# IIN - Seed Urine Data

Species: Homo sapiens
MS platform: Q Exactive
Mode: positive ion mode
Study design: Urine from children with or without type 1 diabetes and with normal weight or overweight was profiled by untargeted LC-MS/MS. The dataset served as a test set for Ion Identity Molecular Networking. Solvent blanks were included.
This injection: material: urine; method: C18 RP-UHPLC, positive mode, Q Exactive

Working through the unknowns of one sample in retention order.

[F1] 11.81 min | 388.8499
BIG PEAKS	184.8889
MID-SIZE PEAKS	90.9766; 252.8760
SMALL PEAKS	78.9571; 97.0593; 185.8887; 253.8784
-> Likely inorganic or metal-containing ion.

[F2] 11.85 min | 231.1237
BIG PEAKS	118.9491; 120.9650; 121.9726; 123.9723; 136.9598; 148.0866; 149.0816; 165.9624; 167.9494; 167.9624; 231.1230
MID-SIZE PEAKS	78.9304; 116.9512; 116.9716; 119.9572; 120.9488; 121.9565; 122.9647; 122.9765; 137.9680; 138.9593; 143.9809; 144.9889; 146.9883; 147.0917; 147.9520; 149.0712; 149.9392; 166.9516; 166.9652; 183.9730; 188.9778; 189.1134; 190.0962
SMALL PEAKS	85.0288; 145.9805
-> Composition C12H15N4O+; not identified further. A better scan would help confirm this. Much of the strong signal is not assigned to this ion.

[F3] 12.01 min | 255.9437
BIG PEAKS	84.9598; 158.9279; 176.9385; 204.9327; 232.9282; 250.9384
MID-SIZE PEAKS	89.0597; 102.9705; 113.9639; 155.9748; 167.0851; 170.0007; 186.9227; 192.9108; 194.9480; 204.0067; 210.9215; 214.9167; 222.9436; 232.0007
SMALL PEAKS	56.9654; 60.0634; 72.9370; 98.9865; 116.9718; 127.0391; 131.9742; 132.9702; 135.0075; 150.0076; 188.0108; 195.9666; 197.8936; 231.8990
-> Likely inorganic or metal-containing ion.

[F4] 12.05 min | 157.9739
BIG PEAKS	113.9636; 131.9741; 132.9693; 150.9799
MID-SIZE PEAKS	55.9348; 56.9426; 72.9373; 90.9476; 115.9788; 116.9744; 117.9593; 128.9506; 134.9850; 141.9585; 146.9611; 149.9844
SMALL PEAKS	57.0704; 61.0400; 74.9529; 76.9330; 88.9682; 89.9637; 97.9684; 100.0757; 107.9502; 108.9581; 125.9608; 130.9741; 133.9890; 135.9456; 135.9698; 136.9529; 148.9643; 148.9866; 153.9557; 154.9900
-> Likely inorganic or metal-containing ion.

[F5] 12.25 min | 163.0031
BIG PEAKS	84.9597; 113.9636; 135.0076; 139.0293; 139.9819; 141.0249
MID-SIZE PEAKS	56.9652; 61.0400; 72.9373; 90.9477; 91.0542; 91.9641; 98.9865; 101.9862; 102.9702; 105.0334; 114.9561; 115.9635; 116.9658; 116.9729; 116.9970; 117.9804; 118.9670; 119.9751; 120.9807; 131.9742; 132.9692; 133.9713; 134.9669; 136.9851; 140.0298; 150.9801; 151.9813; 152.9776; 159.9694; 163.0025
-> Likely inorganic or metal-containing ion.

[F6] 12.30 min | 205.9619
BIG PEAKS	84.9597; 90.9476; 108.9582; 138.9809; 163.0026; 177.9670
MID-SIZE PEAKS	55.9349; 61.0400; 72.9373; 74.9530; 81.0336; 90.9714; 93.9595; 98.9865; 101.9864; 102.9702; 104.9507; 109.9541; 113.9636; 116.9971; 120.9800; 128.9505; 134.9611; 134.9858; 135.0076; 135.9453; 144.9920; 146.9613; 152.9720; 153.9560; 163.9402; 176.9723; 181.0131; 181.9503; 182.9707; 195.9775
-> Likely inorganic or metal-containing ion.

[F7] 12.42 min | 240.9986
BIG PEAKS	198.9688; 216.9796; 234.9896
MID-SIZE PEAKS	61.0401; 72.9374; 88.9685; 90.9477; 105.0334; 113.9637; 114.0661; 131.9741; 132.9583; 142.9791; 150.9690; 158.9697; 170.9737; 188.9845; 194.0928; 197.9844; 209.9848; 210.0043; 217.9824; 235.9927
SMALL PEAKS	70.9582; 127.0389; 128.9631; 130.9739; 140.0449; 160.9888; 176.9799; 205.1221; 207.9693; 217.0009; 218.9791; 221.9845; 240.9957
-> Likely inorganic or metal-containing ion.

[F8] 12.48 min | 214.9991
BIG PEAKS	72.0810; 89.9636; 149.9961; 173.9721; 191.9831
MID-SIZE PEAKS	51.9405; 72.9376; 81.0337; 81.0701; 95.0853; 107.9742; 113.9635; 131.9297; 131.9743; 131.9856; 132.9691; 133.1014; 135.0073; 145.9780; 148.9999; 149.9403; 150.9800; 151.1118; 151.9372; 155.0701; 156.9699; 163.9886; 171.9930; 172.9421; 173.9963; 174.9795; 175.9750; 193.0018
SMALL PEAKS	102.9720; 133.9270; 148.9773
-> Likely inorganic or metal-containing ion.

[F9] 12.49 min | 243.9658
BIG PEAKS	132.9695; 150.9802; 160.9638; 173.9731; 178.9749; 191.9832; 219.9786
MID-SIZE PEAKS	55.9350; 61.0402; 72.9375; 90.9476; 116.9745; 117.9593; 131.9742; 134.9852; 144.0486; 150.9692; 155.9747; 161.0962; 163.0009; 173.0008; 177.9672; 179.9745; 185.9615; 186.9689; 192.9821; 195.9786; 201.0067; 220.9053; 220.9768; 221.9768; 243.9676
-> Likely inorganic or metal-containing ion.
